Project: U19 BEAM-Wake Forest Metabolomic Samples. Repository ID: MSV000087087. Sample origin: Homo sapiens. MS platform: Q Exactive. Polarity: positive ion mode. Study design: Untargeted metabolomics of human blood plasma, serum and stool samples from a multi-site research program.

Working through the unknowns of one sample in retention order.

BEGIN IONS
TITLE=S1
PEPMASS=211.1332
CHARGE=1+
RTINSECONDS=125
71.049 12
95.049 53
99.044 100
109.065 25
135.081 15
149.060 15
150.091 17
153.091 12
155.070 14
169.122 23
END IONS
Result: Likely formula C12H18O3 ([M+H]+, ion C12H19O3+).
Assigned peaks: 71.049 C4H7O+ | 95.049 C6H7O+ | 99.044 C5H7O2+ | 109.065 C7H9O+ | 135.081 C9H11O+ (loss of C3H8O2) | 149.060 C9H9O2+ (loss of C3H10O) | 153.091 C9H13O2+ (loss of C3H6O) | 155.070 C8H11O3+ (loss of C4H8) | 169.122 C10H17O2+ (loss of C2H2O)

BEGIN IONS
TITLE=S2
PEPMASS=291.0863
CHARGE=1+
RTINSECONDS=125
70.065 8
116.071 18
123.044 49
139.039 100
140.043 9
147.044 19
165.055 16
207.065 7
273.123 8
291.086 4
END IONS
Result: [M+H]+ of C15H14O6, probably epicatechin, Oc1cc(O)c2c(c1)OC(c1ccc(O)c(O)c1)C(O)C2. Class: Flavonoids.
Assigned peaks: 123.044 C7H7O2+ | 139.039 C7H7O3+ | 147.044 C9H7O2+ | 165.055 C9H9O3+ | 207.065 C11H11O4+ (loss of C4H4O2) | 291.086 C15H15O6+ (precursor)
Candidates for C15H14O6 [M+H]+, with the chance of each: epicatechin, Oc1cc(O)c2c(c1)OC(c1ccc(O)c(O)c1)C(O)C2: 0.81 | not listed: 0.19

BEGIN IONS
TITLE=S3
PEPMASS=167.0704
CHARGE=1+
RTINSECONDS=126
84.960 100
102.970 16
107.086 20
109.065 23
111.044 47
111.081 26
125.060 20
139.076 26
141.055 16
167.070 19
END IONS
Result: Neutral losses: CO to 139.076, C2H2O to 125.060. Small ions: 141.055 C7H9O3+, 139.076 C8H11O2+, 125.060 C7H9O2+, 111.081 C7H11O+, 111.044 C6H7O2+, 109.065 C7H9O+, 107.086 C8H11+. Formula: undetermined. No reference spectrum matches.

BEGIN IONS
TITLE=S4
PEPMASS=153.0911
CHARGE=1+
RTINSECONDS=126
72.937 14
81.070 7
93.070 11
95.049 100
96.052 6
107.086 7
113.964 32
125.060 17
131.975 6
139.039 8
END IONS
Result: Likely formula C9H12O2 ([M+H]+, ion C9H13O2+).
Assigned peaks: 81.070 C6H9+ (loss of C3H4O2) | 93.070 C7H9+ (loss of C2H4O2) | 95.049 C6H7O+ (loss of C3H6O) | 107.086 C8H11+ (loss of CH2O2) | 125.060 C7H9O2+ (loss of C2H4)

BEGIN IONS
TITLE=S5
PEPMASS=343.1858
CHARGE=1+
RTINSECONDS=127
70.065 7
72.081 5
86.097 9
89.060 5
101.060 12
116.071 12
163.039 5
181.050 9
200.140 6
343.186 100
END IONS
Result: Ion formula probably C16H27N2O6+. This scan alone may not settle the call.
Assigned peaks: 70.065 C4H8N+ | 72.081 C4H10N+ | 86.097 C5H12N+ | 89.060 C4H9O2+ | 101.060 C5H9O2+ | 116.071 C5H10NO2+ | 163.039 C9H7O3+ | 181.050 C9H9O4+ | 343.186 C16H27N2O6+ (precursor)

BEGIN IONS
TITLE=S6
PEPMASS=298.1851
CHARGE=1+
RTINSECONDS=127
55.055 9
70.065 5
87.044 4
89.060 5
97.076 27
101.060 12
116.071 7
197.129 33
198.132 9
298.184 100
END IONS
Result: Small ions: 116.071 C5H10NO2+, 101.060 C5H9O2+, 97.076 C5H9N2+, 89.060 C4H9O2+, 87.044 C4H7O2+, 70.065 C4H8N+, 55.055 C4H7+. Commonly read as 89.060 (polyethylene glycol unit), 70.065 (proline immonium), though other structures fit. Formula: undetermined. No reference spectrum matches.

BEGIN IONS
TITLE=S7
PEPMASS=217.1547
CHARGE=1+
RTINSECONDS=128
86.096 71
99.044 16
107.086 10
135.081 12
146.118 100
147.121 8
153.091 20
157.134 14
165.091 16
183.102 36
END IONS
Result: Likely formula C10H20N2O3 ([M+H]+, ion C10H21N2O3+).
Assigned peaks: 86.096 C5H12N+ | 99.044 C5H7O2+ | 107.086 C8H11+ | 135.081 C9H11O+ (loss of CH10N2O2) | 146.118 C7H16NO2+ (loss of C3H5NO) | 153.091 C9H13O2+ (loss of CH8N2O) | 157.134 C8H17N2O+ (loss of C2H4O2)

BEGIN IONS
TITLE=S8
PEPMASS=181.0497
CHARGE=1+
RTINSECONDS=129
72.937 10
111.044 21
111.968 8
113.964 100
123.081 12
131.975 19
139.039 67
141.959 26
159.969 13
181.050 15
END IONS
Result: Likely formula C9H8O4 ([M+H]+, ion C9H9O4+). Some main peaks are unassigned, so the spectrum may be mixed.

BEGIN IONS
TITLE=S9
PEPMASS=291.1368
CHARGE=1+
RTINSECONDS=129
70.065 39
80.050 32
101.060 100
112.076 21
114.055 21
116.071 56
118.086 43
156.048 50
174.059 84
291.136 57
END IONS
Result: Formula candidates: C12H23N2O4S+ (84% of fragment height). Top candidate: [M+H]+ of C12H22N2O4S. Assuming C12H23N2O4S+: fragment formulas: 174.059 C7H12NO2S+, 156.048 C7H10NOS+, 118.086 C5H12NO2+, 116.071 C5H10NO2+, 114.055 C5H8NO2+, 112.076 C6H10NO+, 101.060 C5H9O2+, 80.050 C5H6N+, 70.065 C4H8N+. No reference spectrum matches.

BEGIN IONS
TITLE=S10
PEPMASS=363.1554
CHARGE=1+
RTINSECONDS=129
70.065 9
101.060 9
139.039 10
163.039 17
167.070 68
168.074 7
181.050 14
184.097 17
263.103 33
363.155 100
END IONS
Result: Formula candidates: C18H23N2O6+ (89% of fragment height). Top candidate: [M+H]+ of C18H22N2O6. Assuming C18H23N2O6+: fragment formulas: 263.103 C13H15N2O4+, 184.097 C9H14NO3+, 181.050 C9H9O4+, 167.070 C9H11O3+, 163.039 C9H7O3+, 139.039 C7H7O3+, 101.060 C5H9O2+, 70.065 C4H8N+. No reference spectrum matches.

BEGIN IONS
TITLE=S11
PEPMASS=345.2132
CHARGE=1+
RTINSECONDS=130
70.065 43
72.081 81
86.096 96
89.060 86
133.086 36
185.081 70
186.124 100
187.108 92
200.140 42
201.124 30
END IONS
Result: Likely formula C15H28N4O5 ([M+H]+, ion C15H29N4O5+).
Assigned peaks: 70.065 C4H8N+ | 72.081 C4H10N+ | 86.096 C5H12N+ | 89.060 C4H9O2+ | 133.086 C6H13O3+ | 185.081 C9H13O4+ | 186.124 C8H16N3O2+ | 187.108 C8H15N2O3+ | 200.140 C9H18N3O2+ | 201.124 C9H17N2O3+

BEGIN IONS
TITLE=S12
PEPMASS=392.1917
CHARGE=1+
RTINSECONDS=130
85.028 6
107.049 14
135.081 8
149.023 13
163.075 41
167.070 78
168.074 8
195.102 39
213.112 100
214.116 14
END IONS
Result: [M+NH4]+ of C17H26O9; a weak lead is Dihydrosyringin, COc1cc(CCCO)cc(OC)c1OC1OC(CO)C(O)C(O)C1O or something close to it. Class: Organooxygen compounds.
Assigned peaks: 85.028 C4H5O2+ | 107.049 C7H7O+ | 135.081 C9H11O+ | 149.023 C8H5O3+ | 163.075 C10H11O2+ | 167.070 C9H11O3+ | 195.102 C11H15O3+ | 213.112 C11H17O4+
Candidates for C17H26O9 [M+NH4]+, with the chance of each: Dihydrosyringin, COc1cc(CCCO)cc(OC)c1OC1OC(CO)C(O)C(O)C1O: 0.62 | not listed: 0.38

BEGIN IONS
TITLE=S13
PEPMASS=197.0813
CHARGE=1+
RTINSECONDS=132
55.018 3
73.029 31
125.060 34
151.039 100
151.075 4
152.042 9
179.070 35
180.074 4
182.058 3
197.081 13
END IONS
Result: [M+H]+ of C10H12O4; best candidate, uncertain: beta-Hydroxypropiovanillone, COc1cc(C(=O)CCO)ccc1O. Class: Organooxygen compounds.
Assigned peaks: 73.029 C3H5O2+ | 125.060 C7H9O2+ (loss of C3H4O2) | 151.039 C8H7O3+ (loss of C2H6O) | 151.075 C9H11O2+ (loss of CH2O2) | 179.070 C10H11O3+ (loss of H2O) | 197.081 C10H13O4+ (precursor)
Candidates for C10H12O4 [M+H]+, with the chance of each: beta-Hydroxypropiovanillone, COc1cc(C(=O)CCO)ccc1O: 0.57 | 3-hydroxy-1-(3-hydroxy-4-methoxyphenyl)propan-1-one, COc1ccc(C(=O)CCO)cc1O: 0.03 | not listed: 0.40

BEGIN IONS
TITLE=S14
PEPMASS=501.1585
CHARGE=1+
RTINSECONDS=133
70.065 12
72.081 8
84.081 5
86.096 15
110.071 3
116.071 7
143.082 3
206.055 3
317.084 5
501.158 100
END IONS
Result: Small ions: 143.082 C6H11N2O2+, 116.071 C5H10NO2+, 110.071 C5H8N3+, 86.096 C5H12N+, 84.081 C5H10N+, 72.081 C4H10N+, 70.065 C4H8N+. Commonly read as 110.071 (histidine immonium), 86.096 (leucine or isoleucine immonium), 84.081 (lysine or pipecolate immonium), though other structures fit. Formula: undetermined. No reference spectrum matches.

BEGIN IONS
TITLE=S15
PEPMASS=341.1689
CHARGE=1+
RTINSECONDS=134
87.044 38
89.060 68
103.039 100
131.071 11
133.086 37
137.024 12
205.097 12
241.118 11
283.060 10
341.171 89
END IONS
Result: Small ions: 133.086 C6H13O3+, 131.071 C6H11O3+, 103.039 C4H7O3+, 89.060 C4H9O2+, 87.044 C4H7O2+. Commonly read as 133.086 (polyethylene glycol unit), 89.060 (polyethylene glycol unit), though other structures fit. Formula: undetermined. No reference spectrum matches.
